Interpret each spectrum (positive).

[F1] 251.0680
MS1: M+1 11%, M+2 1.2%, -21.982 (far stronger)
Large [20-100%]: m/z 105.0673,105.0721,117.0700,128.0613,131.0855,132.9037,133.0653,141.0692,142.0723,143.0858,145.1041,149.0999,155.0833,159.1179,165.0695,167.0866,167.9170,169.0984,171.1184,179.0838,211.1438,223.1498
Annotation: Ion formula C14H12NaO3+; adduct and structure open. Another ion of the same compound would help confirm this. Much of the strong signal is not assigned to this ion. It comes off at 372 s. Energy setting: 15.

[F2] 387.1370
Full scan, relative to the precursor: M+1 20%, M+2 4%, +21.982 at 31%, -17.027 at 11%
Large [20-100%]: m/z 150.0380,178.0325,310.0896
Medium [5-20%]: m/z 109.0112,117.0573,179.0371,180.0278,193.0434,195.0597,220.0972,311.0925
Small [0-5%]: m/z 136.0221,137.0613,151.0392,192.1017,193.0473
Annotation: Tentatively COc1ccc(C2Sc3ccccc3N(CCN)C(=O)C2OC(C)=O)cc1 (C20H22N2O4S, [M+H]+). Likely class: Benzothiazepines. Confidence 0.66. It comes off at 382 s. Energy setting: 15.
Chance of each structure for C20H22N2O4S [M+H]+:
  COc1ccc(C2Sc3ccccc3N(CCN)C(=O)C2OC(C)=O)cc1 66%
  none of these 34%
Annotated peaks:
  109.0112: C6H5S+
  136.0221: C7H6NS+
  137.0613: C8H9O2+
  150.0380: C8H8NS+
  178.0325: C9H8NOS+
  180.0278: C8H6NO4+
  193.0434: C9H9N2OS+ (C11H14O3 lost)
  195.0597: C9H11N2OS+ (C11H12O3 lost)
  220.0972: C12H14NO3+ (C8H9NOS lost)
  310.0896: C18H16NO2S+ (C2H7NO2 lost)

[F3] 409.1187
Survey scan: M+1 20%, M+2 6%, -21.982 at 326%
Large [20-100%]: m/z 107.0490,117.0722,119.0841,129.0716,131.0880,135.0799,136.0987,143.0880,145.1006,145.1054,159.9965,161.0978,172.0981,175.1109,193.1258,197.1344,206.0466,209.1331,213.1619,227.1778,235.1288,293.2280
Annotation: Tentatively COc1ccc(C2Sc3ccccc3N(CCN)C(=O)C2OC(C)=O)cc1 (C20H22N2O4S, [M+Na]+). Likely class: Benzothiazepines. Another ion of the same compound would help confirm this. Confidence 0.61. It comes off at 384 s. Energy setting: 15.
Annotated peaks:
  107.0490: C7H7O+
  117.0722: C6H13S+
  131.0880: C7H15S+
  135.0799: C9H11O+
  143.0880: C8H15S+
  145.1006: C11H13+
  145.1054: C8H17S+
  172.0981: C8H14NO3+

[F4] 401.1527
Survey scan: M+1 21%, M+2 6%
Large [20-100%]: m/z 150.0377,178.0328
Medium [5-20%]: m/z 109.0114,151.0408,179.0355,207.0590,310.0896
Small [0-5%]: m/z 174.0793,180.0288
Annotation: Tentatively N-Desmethyl Diltiazem, CNCCN1C(=O)C(OC(C)=O)C(c2ccc(OC)cc2)Sc2ccccc21 (C21H24N2O4S, [M+H]+). Likely class: Benzothiazepines. Confidence 0.63. It comes off at 385 s. Energy setting: 15.
Chance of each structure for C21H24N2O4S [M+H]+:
  N-Desmethyl Diltiazem, CNCCN1C(=O)C(OC(C)=O)C(c2ccc(OC)cc2)Sc2ccccc21 63%
  CC(=O)OC1C(=O)N(CCN(C)C)c2ccccc2SC1c1ccc(O)cc1 3%
  COc1ccc(C2Sc3ccccc3N(CCN(C)C)C(=O)C2OC=O)cc1 3%
  none of these 31%
Annotated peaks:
  109.0114: C6H5S+
  150.0377: C8H8NS+
  178.0328: C9H8NOS+
  207.0590: C10H11N2OS+ (C11H14O3 lost)
  310.0896: C18H16NO2S+ (C3H9NO2 lost)

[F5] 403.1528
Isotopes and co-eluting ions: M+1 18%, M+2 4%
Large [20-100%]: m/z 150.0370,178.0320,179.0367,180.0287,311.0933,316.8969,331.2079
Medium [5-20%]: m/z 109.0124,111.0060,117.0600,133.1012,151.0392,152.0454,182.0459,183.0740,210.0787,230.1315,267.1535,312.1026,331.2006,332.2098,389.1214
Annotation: Fragments with one fitting formula: 133.1012 C10H13+. Ranked ion formulas (unconfirmed): C17H27N2O7S+, score 0.08. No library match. It comes off at 389 s. Energy setting: 15.

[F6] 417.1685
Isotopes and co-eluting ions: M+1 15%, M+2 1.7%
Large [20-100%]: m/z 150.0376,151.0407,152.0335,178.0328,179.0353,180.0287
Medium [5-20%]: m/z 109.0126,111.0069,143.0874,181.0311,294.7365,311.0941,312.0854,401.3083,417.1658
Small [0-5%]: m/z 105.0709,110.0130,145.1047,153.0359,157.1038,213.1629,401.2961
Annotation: Ranked ion formulas (unconfirmed): C18H29N2O7S+, score 0.14. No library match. It comes off at 391 s. Energy setting: 15.

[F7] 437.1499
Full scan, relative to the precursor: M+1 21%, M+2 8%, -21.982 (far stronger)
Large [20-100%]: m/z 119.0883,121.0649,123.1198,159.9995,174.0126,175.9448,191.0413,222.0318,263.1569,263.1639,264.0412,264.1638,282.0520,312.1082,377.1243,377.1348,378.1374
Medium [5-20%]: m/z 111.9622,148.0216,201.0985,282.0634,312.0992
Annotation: Ion formula C22H26N2NaO4S+; adduct and structure open. Likely class: Benzothiazepines. Another ion of the same compound would help confirm this. Confidence 0.98. It comes off at 391 s. Energy setting: 15.
Annotated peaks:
  119.0883: C6H15S+
  121.0649: C8H9O+
  148.0216: C8H6NS+
  191.0413: C7H8N2NaO3+
  201.0985: C10H14N2NaO+
  377.1348: C22H21N2O2S+ (H5NaO2 lost)

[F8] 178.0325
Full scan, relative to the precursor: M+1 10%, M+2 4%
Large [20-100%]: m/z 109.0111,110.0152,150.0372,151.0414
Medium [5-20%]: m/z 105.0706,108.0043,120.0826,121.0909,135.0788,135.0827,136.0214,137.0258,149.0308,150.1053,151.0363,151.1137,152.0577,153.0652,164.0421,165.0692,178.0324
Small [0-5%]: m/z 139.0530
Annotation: Ion formula probably C9H8NOS+. Confidence 0.70. It comes off at 392 s. Energy setting: 15.
Chance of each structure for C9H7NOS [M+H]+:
  2-methyl-1,3-benzothiazole-5-carbaldehyde, Cc1nc2cc(C=O)ccc2s1 13%
  5H-1,2-benzothiazine-4-carbaldehyde, O=CC1=C2CC=CC=C2SN=C1 5%
  none of these 82%
Annotated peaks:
  109.0111: C6H5S+ (C3H3NO lost)
  136.0214: C7H6NS+ (C2H2O lost)
  150.0372: C8H8NS+ (CO lost)
  178.0324: C9H8NOS+ (precursor)

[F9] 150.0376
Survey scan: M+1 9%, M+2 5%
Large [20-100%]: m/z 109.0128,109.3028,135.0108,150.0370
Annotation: Ion formula probably C8H8NS+. Possibly formed in the source. Much of the strong signal is not assigned to this ion. It comes off at 393 s. Energy setting: 15.

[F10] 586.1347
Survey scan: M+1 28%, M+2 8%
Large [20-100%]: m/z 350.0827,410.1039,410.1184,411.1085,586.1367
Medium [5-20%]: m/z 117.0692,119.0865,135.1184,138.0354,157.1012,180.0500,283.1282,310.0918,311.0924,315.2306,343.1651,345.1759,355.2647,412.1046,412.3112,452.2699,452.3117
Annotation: Losses from the precursor: C6H8O6 to 410.1039. Fragments with one fitting formula: 157.1012 C12H13+, 119.0865 C9H11+. Formula: undetermined. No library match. It comes off at 403 s. Energy setting: 15.

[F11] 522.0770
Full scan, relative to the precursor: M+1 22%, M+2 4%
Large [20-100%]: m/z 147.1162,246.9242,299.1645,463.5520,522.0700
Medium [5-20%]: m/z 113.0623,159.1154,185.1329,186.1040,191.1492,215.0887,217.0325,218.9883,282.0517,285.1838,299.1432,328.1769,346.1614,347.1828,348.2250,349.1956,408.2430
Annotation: Formula: undetermined. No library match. It comes off at 404 s. Energy setting: 15.

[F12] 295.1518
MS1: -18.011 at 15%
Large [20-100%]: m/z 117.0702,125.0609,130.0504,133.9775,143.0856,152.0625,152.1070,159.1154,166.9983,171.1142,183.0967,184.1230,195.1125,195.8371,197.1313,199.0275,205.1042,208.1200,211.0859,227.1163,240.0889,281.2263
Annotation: Fragments with one fitting formula: 143.0856 C11H11+, 130.0504 C5H8NO3+, 125.0609 C7H9O2+, 117.0702 C9H9+. Formula: undetermined. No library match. It comes off at 409 s. Energy setting: 15.

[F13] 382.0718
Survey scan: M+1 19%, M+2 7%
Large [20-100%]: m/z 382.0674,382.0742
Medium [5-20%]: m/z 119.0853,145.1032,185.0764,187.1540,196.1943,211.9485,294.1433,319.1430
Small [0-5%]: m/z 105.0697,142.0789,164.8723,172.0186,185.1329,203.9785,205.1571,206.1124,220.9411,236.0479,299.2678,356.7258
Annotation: Fragments with one fitting formula: 105.0697 C8H9+. Formula: undetermined. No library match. It comes off at 428 s. Energy setting: 15.

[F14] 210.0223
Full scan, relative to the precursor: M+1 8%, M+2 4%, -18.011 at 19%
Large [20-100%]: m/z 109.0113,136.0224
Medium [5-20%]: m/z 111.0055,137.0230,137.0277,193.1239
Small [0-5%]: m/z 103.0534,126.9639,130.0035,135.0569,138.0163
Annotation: Losses from the precursor: C2H2O3 to 136.0224. Ranked ion formulas (unconfirmed): C9H8NO3S+, score 0.81. Top candidate: [M+H]+ of C9H7NO3S. Under C9H8NO3S+: fragments: 136.0224 C7H6NS+, 109.0113 C6H5S+. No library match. It comes off at 429 s. Energy setting: 15.

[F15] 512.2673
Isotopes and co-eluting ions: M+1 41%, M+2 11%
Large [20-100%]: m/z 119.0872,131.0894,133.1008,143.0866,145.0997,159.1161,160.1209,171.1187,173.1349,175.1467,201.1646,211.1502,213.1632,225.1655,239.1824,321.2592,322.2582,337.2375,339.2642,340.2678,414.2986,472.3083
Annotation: Fragments with one fitting formula: 143.0866 C11H11+. Formula: undetermined. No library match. It comes off at 432 s. Energy setting: 15.

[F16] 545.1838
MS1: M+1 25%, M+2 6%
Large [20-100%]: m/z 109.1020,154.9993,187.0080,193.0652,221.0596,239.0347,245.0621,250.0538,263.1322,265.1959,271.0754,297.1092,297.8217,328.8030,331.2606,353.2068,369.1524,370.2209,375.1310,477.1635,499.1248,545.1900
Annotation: Losses from the precursor: C6H8O6 to 369.1524. Fragments with one fitting formula: 109.1020 C8H13+. Formula: undetermined. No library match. It comes off at 438 s. Energy setting: 15.

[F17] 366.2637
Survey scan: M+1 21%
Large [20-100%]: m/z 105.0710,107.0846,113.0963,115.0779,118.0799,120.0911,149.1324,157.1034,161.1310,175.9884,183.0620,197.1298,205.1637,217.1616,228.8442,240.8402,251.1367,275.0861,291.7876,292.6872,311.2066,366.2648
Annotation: Ion formula probably C21H36NO4+. A better scan would help confirm this. Much of the strong signal is not assigned to this ion. It comes off at 441 s. Energy setting: 15.

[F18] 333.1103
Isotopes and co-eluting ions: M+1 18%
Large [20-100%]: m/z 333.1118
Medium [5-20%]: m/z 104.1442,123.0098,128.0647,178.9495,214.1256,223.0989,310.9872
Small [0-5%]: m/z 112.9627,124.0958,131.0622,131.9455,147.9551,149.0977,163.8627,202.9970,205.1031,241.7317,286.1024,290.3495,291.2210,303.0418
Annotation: Ion formula probably C19H18NaO4+. Another ion of the same compound would help confirm this. It comes off at 443 s. Energy setting: 15.

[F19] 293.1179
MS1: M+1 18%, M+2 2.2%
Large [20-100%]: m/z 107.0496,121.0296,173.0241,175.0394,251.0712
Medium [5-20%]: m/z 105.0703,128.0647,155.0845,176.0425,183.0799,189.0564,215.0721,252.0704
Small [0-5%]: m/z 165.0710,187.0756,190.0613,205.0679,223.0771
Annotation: Ion C19H17O3+, likely [M+H]+ of C19H16O3; structure open. Likely class: Coumarins and derivatives. Confidence 0.79. It comes off at 443 s. Energy setting: 15.
Chance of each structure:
  2-methyl-4-phenyl-3,4-dihydro-2H-pyrano[3,2-c]chromen-5-one, CC1CC(c2ccccc2)c2c(c3ccccc3oc2=O)O1 as [M+H]+ 19%
  S,R-Warfarin alcohol, CC(O)CC(c1ccccc1)c1c(O)c2ccccc2oc1=O as [M+H-H2O]+ 10%
  none of these 71%
Annotated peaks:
  105.0703: C8H9+ (C11H8O3 lost)
  107.0496: C7H7O+ (C12H10O2 lost)
  121.0296: C7H5O2+ (C12H12O lost)
  155.0845: C12H11+ (C7H6O3 lost)
  175.0394: C10H7O3+ (C9H10 lost)
  183.0799: C13H11O+ (C6H6O2 lost)
  187.0756: C12H11O2+ (C7H6O lost)
  189.0564: C11H9O3+ (C8H8 lost)
  215.0721: C13H11O3+ (C6H6 lost)
  251.0712: C16H11O3+ (C3H6 lost)

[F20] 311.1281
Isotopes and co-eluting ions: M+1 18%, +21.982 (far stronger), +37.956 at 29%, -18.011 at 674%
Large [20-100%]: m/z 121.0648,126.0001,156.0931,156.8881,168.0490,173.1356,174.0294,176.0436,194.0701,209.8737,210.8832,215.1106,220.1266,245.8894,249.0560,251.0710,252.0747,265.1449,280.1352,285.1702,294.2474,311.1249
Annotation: Ion formula probably C19H19O4+. Much of the strong signal is not assigned to this ion. It comes off at 446 s. Energy setting: 15.

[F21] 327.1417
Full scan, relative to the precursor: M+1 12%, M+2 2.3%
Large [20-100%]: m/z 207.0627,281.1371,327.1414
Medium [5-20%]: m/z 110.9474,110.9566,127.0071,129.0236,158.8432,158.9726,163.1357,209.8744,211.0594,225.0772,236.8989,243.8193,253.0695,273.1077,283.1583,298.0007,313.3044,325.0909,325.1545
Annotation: Losses from the precursor: CH2O2 to 281.1371. Formula: undetermined. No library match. It comes off at 448 s. Energy setting: 15.

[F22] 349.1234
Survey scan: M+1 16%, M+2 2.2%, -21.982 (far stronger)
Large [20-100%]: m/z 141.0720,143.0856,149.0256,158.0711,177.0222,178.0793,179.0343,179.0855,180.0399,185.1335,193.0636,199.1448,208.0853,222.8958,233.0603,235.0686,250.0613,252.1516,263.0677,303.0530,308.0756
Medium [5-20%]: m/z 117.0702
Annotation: Fragments with one fitting formula: 143.0856 C11H11+, 117.0702 C9H9+. Formula: undetermined. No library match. It comes off at 449 s. Energy setting: 15.

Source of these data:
MS platform: Waters SYNAPT G2-S
